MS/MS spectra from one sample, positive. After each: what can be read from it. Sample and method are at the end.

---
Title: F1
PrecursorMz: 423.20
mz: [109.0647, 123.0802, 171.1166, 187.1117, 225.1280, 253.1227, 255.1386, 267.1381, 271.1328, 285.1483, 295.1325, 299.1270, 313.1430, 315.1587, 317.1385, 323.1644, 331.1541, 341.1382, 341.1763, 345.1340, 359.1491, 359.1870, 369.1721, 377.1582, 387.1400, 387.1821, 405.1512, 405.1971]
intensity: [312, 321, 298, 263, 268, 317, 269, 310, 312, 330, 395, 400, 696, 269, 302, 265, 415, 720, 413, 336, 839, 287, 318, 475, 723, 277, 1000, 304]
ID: By mass alone: 171.1166 C13H15+, 109.0647 C7H9O+. RT 5.2 min.

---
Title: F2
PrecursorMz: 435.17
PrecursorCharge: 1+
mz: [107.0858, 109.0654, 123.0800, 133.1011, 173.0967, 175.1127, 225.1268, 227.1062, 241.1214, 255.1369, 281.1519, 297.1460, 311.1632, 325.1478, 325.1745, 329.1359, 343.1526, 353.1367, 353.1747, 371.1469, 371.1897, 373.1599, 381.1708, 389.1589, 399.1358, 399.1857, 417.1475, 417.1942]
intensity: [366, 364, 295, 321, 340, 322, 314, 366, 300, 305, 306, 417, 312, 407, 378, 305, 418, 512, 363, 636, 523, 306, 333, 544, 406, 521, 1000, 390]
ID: Probably not a sample metabolite as such: calcium adduct ion, CaC16H33N3O6S+. Estimated probability 0.55. RT 5.4 min.

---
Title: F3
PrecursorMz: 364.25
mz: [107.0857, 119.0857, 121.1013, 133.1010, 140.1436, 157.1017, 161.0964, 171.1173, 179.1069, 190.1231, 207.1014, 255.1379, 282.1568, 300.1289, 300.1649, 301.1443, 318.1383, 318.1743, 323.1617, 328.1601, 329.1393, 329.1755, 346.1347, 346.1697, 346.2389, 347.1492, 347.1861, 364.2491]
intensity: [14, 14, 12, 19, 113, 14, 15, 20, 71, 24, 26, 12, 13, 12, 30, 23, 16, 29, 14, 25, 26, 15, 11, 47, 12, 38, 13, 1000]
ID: By mass alone: 171.1173 C13H15+, 140.1436 C9H18N+, 133.1010 C10H13+, 121.1013 C9H13+, 119.0857 C9H11+, 107.0857 C8H11+. RT 6.1 min.

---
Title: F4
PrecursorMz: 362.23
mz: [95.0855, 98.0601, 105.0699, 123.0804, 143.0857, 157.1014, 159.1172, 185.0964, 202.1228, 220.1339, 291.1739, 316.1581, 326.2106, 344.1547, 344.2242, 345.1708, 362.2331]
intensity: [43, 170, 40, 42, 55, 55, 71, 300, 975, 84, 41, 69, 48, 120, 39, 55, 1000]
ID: By mass alone: 159.1172 C12H15+, 143.0857 C11H11+, 98.0601 C5H8NO+. RT 6.1 min.

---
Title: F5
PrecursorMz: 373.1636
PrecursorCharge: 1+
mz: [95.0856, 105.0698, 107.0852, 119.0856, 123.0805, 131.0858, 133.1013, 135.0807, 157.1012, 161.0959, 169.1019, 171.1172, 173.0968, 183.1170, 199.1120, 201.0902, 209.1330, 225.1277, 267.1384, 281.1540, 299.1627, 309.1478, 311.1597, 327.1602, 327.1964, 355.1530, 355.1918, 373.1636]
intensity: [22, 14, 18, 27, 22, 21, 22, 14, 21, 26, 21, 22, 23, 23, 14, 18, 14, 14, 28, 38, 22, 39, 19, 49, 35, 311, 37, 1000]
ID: By mass alone: 171.1172 C13H15+, 169.1019 C13H13+, 133.1013 C10H13+, 131.0858 C10H11+, 123.0805 C8H11O+, 119.0856 C9H11+, 107.0852 C8H11+, 95.0856 C7H11+. RT 6.1 min.

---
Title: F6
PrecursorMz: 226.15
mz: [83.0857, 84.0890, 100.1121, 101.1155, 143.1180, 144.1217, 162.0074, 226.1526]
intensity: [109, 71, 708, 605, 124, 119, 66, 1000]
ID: No annotation. RT 8.4 min.

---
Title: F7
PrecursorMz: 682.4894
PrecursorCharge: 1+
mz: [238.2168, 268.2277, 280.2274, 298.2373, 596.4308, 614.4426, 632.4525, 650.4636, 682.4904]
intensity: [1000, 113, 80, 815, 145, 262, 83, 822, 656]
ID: No annotation. RT 8.5 min.

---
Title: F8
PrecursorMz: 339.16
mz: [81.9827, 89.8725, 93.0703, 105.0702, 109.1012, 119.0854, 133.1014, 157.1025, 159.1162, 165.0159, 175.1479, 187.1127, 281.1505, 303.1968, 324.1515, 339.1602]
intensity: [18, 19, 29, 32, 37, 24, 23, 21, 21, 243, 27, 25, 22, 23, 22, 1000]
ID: By mass alone: 133.1014 C10H13+, 119.0854 C9H11+, 109.1012 C8H13+, 105.0702 C8H9+, 93.0703 C7H9+. RT 9.5 min.

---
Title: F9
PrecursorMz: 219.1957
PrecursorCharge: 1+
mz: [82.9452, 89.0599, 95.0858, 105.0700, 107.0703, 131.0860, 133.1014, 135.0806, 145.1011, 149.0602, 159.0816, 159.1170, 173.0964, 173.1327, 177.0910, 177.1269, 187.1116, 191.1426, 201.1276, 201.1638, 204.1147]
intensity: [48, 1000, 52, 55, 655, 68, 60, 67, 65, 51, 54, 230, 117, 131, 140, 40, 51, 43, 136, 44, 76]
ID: By mass alone: 107.0703 C4H11O3+, 89.0599 C4H9O2+. Possible markers: 89.0599 (polyethylene glycol unit). RT 9.5 min.

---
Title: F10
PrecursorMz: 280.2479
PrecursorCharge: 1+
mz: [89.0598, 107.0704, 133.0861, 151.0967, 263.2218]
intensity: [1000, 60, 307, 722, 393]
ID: By mass alone: 151.0967 C6H15O4+, 107.0704 C4H11O3+. RT 9.5 min.

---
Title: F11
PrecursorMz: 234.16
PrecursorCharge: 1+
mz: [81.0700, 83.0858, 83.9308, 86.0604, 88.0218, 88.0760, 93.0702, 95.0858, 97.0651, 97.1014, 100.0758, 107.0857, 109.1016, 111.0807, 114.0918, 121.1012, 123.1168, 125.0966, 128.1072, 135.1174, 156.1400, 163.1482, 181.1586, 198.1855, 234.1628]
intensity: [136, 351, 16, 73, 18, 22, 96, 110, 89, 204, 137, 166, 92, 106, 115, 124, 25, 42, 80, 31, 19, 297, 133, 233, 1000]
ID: By mass alone: 163.1482 C12H19+, 135.1174 C10H15+, 128.1072 C7H14NO+, 125.0966 C8H13O+, 123.1168 C9H15+, 121.1012 C9H13+, 114.0918 C6H12NO+, 111.0807 C7H11O+, 109.1016 C8H13+, 107.0857 C8H11+, 100.0758 C5H10NO+, 97.1014 C7H13+, 97.0651 C6H9O+, 95.0858 C7H11+, 93.0702 C7H9+, 88.0760 C4H10NO+, 86.0604 C4H8NO+, 83.0858 C6H11+, 81.0700 C6H9+. RT 9.8 min.

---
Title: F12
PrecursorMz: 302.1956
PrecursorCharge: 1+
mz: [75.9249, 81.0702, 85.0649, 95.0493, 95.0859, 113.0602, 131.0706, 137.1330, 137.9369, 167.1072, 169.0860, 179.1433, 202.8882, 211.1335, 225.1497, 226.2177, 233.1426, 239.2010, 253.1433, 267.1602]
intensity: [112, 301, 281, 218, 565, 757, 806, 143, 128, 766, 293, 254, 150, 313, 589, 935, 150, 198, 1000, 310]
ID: By mass alone: 167.1072 C10H15O2+, 137.1330 C10H17+, 131.0706 C6H11O3+, 113.0602 C6H9O2+, 95.0859 C7H11+, 95.0493 C6H7O+, 85.0649 C5H9O+, 81.0702 C6H9+. RT 10.0 min.

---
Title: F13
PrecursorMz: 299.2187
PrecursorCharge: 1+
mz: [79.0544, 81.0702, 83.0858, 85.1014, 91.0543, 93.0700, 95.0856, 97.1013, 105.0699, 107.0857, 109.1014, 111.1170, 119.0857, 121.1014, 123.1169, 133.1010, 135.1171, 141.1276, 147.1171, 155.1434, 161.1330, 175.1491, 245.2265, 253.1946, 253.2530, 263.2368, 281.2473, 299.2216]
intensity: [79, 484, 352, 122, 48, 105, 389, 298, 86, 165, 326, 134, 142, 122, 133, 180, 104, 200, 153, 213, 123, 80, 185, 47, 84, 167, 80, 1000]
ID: By mass alone: 97.1013 C7H13+, 95.0856 C7H11+, 93.0700 C7H9+, 91.0543 C7H7+, 85.1014 C6H13+, 83.0858 C6H11+, 81.0702 C6H9+, 79.0544 C6H7+. RT 10.0 min.

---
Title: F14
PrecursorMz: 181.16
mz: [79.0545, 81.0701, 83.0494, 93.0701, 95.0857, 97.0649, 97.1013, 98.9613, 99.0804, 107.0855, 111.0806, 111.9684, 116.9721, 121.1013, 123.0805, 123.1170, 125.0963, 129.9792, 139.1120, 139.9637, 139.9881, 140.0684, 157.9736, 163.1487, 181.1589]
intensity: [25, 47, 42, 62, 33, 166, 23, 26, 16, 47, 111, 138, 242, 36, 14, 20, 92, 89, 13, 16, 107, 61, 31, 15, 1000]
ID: By mass alone: 163.1487 C12H19+, 139.1120 C9H15O+, 125.0963 C8H13O+, 123.1170 C9H15+, 123.0805 C8H11O+, 121.1013 C9H13+, 111.0806 C7H11O+, 107.0855 C8H11+, 99.0804 C6H11O+, 97.1013 C7H13+, 97.0649 C6H9O+, 95.0857 C7H11+, 93.0701 C7H9+, 83.0494 C5H7O+, 81.0701 C6H9+, 79.0545 C6H7+. RT 10.1 min.

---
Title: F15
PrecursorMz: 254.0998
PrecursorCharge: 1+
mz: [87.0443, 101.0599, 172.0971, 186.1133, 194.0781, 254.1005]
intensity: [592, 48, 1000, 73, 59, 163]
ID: By mass alone: 172.0971 C8H14NO3+, 87.0443 C4H7O2+. RT 10.2 min.

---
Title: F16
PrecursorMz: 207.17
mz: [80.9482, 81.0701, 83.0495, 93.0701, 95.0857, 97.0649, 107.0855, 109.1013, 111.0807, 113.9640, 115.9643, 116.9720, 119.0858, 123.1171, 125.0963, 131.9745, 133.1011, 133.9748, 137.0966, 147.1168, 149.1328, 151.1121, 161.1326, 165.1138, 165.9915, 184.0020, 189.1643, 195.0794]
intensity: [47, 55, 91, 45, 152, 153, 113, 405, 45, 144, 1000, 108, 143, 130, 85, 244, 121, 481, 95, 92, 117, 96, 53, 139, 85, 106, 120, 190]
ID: Unknown. RT 10.3 min.

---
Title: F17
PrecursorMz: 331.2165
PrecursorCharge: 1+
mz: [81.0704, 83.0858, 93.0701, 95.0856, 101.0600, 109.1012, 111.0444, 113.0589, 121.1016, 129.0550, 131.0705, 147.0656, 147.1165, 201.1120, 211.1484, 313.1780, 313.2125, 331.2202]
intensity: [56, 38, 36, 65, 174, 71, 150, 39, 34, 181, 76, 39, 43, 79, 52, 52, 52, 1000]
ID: By mass alone: 147.1165 C11H15+, 131.0705 C6H11O3+, 129.0550 C6H9O3+, 121.1016 C9H13+, 111.0444 C6H7O2+, 109.1012 C8H13+, 101.0600 C5H9O2+, 95.0856 C7H11+, 93.0701 C7H9+, 83.0858 C6H11+, 81.0704 C6H9+. RT 10.4 min.

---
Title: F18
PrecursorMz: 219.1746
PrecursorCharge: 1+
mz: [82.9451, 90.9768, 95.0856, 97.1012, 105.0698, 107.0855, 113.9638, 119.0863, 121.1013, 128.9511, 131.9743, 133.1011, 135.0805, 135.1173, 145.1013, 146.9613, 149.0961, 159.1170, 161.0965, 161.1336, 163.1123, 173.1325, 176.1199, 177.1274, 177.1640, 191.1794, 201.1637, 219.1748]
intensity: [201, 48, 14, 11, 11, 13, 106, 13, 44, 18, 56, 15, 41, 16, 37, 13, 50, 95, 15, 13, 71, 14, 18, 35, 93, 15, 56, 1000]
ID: By mass alone: 173.1325 C13H17+, 163.1123 C11H15O+, 159.1170 C12H15+, 149.0961 C10H13O+, 135.1173 C10H15+, 135.0805 C9H11O+, 133.1011 C10H13+, 121.1013 C9H13+, 119.0863 C9H11+, 107.0855 C8H11+, 105.0698 C8H9+, 97.1012 C7H13+, 95.0856 C7H11+. RT 10.8 min.

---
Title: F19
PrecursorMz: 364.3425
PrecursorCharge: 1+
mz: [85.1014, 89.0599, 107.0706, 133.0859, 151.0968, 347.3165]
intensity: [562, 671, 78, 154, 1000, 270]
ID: By mass alone: 151.0968 C6H15O4+, 133.0859 C6H13O3+, 107.0706 C4H11O3+, 89.0599 C4H9O2+, 85.1014 C6H13+. Possible markers: 133.0859 (polyethylene glycol unit), 89.0599 (polyethylene glycol unit). RT 11.0 min.

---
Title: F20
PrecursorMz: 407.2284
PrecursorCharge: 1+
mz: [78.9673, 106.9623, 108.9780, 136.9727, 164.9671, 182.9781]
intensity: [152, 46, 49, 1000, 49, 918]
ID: Unknown. RT 11.6 min.

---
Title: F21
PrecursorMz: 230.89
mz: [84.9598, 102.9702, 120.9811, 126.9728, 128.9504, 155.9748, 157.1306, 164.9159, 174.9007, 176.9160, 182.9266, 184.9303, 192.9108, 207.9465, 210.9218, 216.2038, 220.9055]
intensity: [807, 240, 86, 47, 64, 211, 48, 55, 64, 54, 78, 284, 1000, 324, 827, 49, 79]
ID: Reads as inorganic or metal-containing ion. Estimated probability 0.80. RT 13.2 min.

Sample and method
Source given for the study: environmental samples
Acquired on: Q Exactive
Latitude and longitude as deposited: 34.85 N, 121.51 W
Method: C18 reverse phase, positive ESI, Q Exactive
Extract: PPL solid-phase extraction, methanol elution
Material: seawater dissolved organic matter
Title: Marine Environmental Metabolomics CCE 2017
